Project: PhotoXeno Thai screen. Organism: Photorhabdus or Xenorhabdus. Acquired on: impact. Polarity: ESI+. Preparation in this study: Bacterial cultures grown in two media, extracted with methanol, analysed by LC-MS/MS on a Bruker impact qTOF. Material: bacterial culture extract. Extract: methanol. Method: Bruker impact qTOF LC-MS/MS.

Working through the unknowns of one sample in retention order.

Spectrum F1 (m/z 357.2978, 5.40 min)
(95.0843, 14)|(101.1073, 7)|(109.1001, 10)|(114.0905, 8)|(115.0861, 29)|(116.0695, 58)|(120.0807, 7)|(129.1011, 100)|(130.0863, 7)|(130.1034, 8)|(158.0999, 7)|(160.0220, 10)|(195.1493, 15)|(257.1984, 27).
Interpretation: By mass alone: 116.0695 C5H10NO2+, 115.0861 C5H11N2O+, 101.1073 C5H13N2+.

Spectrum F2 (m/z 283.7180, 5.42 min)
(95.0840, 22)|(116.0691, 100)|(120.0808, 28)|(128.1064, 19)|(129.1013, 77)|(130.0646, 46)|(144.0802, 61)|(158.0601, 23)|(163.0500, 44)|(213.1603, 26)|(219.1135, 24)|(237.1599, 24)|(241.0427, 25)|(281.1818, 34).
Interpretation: Unknown.

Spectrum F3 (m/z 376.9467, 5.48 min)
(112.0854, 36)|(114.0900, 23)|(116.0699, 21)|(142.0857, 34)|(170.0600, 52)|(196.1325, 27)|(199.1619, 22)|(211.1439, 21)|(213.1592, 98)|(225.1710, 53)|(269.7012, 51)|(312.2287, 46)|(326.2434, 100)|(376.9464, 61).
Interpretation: By mass alone: 116.0699 C5H10NO2+.

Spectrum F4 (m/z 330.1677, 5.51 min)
(95.0839, 11) (C7H11+)|(100.1105, 100) (C6H14N+)|(110.0701, 16)|(114.0904, 45) (C6H12NO+)|(116.0704, 17) (C5H10NO2+)|(120.0792, 15) (C8H10N+)|(128.1062, 25) (C7H14NO+)|(142.0855, 17) (C7H12NO2+)|(156.1010, 12) (C8H14NO2+)|(185.1635, 13)|(210.1497, 10) (C12H20NO2+)|(213.1570, 10)|(227.1745, 11)|(326.2458, 11).
Interpretation: Ion formula probably C19H24NO4+. Estimated probability 0.61.

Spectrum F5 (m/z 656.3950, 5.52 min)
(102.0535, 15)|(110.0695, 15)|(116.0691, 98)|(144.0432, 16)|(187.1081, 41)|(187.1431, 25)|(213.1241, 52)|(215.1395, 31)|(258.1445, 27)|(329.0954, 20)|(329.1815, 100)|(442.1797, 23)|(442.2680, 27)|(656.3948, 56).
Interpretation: By mass alone: 116.0691 C5H10NO2+, 102.0535 C4H8NO2+.

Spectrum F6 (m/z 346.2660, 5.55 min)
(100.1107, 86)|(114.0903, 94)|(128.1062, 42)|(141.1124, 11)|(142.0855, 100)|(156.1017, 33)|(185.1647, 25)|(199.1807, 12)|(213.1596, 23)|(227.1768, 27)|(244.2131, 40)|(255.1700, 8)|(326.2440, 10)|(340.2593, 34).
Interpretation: Formula candidates: C17H36N3O4+ (78% of fragment height). By mass alone: 100.1107 C6H14N+.

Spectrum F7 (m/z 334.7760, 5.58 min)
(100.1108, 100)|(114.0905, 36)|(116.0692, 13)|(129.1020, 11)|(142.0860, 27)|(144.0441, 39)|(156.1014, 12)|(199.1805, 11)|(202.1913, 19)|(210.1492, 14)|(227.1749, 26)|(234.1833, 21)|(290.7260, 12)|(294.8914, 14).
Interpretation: By mass alone: 116.0692 C5H10NO2+, 100.1108 C6H14N+.

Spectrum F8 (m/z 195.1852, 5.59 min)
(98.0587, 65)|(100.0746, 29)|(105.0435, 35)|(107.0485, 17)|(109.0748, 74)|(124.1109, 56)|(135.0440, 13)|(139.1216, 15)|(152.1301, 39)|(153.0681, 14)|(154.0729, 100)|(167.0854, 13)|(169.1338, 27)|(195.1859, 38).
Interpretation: Precursor loses C4H8 to 139.1216.

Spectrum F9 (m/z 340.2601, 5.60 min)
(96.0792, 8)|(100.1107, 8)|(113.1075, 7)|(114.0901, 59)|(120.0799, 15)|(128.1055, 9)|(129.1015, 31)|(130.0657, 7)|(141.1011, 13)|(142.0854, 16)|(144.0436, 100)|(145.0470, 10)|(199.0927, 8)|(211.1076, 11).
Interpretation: By mass alone: 113.1075 C6H13N2+, 100.1107 C6H14N+.

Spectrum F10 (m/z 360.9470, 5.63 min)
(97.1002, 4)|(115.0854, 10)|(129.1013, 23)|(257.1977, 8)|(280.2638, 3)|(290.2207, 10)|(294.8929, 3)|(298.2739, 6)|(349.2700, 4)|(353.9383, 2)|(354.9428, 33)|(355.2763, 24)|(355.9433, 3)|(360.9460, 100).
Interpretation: By mass alone: 115.0854 C5H11N2O+, 97.1002 C7H13+.

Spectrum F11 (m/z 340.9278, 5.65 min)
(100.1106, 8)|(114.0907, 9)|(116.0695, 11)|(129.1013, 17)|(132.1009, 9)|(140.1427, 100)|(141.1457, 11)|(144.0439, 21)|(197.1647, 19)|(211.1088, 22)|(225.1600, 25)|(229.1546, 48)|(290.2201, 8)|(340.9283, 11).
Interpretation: By mass alone: 140.1427 C9H18N+, 116.0695 C5H10NO2+, 100.1106 C6H14N+.

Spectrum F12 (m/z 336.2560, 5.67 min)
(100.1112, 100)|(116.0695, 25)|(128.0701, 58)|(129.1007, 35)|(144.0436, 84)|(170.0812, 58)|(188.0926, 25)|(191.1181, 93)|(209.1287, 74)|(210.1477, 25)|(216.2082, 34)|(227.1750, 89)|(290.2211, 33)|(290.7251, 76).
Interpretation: By mass alone: 116.0695 C5H10NO2+, 100.1112 C6H14N+.

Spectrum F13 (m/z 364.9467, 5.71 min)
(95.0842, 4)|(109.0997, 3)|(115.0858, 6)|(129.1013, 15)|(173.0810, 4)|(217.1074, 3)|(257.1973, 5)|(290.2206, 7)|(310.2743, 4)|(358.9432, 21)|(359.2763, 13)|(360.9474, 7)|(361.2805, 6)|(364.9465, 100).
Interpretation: By mass alone: 115.0858 C5H11N2O+.

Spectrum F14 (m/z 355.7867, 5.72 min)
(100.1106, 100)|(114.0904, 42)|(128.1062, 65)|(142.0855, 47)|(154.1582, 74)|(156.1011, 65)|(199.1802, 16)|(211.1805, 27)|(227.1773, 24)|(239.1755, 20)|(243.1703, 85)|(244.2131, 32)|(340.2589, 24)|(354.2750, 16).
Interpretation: By mass alone: 154.1582 C10H20N+, 100.1106 C6H14N+.

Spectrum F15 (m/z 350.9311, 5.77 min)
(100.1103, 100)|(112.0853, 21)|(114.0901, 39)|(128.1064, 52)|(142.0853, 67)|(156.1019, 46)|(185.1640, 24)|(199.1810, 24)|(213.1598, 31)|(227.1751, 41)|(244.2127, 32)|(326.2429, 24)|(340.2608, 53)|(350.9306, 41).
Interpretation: By mass alone: 100.1103 C6H14N+.

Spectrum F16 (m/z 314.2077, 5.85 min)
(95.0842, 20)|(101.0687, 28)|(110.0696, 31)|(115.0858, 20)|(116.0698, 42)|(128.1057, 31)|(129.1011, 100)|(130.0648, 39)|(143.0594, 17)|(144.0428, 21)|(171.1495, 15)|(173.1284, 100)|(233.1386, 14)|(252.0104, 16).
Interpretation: By mass alone: 130.0648 C9H8N+, 116.0698 C5H10NO2+, 115.0858 C5H11N2O+, 101.0687 C4H9N2O+.

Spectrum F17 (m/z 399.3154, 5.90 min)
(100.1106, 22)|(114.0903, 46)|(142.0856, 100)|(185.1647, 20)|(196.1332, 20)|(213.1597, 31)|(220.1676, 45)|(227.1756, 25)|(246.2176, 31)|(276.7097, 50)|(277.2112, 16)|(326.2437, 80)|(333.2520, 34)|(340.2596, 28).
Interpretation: By mass alone: 100.1106 C6H14N+.

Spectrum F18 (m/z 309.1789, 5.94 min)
(95.0849, 17) (C7H11+)|(105.0687, 9) (C8H9+)|(114.0899, 10) (C6H12NO+)|(115.0860, 9) (C5H11N2O+)|(129.1012, 100)|(130.1060, 9)|(139.0854, 9) (C7H11N2O+)|(146.0581, 13) (C9H8NO+)|(156.0807, 19) (C11H10N+)|(188.0702, 9)|(196.0949, 17) (C10H14NO3+)|(257.1977, 17)|(295.1086, 22)|(309.1783, 12) (precursor).
Interpretation: Ion formula probably C16H25N2O4+. A better scan would help confirm this. Estimated probability 0.71.

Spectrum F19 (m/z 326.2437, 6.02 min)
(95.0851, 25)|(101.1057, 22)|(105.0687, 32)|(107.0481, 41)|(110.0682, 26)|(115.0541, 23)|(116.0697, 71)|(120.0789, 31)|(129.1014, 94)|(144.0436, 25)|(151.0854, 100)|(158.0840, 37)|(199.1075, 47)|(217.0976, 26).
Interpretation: By mass alone: 116.0697 C5H10NO2+, 101.1057 C5H13N2+.

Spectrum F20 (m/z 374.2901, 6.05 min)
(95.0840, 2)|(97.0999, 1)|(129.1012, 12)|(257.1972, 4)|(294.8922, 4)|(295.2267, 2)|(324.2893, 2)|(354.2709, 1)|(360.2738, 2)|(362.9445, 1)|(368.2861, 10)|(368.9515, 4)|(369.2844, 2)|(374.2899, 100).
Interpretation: By mass alone: 97.0999 C7H13+.

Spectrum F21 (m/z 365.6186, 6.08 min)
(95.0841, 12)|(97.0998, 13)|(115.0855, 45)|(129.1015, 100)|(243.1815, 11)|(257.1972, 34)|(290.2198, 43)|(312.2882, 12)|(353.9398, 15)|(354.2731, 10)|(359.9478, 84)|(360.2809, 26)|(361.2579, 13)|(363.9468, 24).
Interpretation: By mass alone: 115.0855 C5H11N2O+, 97.0998 C7H13+.

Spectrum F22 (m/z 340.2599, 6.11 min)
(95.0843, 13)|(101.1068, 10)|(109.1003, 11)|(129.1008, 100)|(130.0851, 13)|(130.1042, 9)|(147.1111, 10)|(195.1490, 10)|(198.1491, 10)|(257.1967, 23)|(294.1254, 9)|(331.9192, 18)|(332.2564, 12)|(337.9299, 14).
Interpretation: By mass alone: 101.1068 C5H13N2+.

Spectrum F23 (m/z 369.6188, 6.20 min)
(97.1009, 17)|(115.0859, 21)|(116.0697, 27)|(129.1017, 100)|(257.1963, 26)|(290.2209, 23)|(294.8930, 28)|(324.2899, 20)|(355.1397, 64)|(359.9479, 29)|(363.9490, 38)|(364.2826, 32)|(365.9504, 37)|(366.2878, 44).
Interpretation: By mass alone: 116.0697 C5H10NO2+, 115.0859 C5H11N2O+, 97.1009 C7H13+.

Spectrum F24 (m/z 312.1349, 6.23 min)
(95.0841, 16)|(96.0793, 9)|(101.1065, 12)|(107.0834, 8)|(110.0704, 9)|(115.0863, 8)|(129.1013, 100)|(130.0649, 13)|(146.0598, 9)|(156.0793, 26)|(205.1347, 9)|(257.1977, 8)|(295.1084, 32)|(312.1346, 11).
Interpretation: Ion formula probably C17H18N3O3+. A better scan would help confirm this.

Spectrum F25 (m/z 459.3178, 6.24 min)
(102.0539, 13) (C4H8NO2+)|(114.0900, 22) (C6H12NO+)|(116.0693, 38) (C5H10NO2+)|(120.0792, 16) (C8H10N+)|(129.1014, 100)|(142.0853, 25) (C7H12NO2+)|(187.1439, 64) (C9H19N2O2+)|(215.1404, 20)|(229.0979, 24)|(245.1850, 30) (C12H25N2O3+)|(249.0904, 14) (C17H13O2+)|(257.1982, 19) (C12H25N4O2+)|(385.2918, 21)|(456.2458, 18).
Interpretation: Likely formula C22H42N4O6 ([M+H]+, ion C22H43N4O6+). A better scan would help confirm this. Estimated probability 0.81.

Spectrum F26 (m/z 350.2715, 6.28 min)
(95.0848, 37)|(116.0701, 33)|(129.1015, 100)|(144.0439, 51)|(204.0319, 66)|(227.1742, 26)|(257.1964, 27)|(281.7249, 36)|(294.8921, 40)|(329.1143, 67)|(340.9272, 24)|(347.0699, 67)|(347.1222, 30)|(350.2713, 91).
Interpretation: By mass alone: 116.0701 C5H10NO2+.

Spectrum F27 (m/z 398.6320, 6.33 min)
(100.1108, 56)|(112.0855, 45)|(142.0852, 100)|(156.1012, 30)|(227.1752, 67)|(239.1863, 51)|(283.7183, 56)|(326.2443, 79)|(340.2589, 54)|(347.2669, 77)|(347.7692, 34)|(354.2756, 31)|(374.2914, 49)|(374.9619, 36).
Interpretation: By mass alone: 100.1108 C6H14N+.

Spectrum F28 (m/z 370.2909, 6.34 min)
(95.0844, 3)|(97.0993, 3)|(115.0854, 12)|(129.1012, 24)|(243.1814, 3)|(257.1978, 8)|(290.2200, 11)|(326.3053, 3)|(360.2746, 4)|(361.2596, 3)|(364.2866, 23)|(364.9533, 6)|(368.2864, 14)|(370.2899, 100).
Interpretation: By mass alone: 115.0854 C5H11N2O+, 97.0993 C7H13+.

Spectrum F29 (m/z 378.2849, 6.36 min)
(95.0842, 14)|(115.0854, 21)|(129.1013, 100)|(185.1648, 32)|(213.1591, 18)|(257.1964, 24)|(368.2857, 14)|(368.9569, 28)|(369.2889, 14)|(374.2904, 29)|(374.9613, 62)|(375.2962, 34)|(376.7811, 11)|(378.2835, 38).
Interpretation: By mass alone: 115.0854 C5H11N2O+.
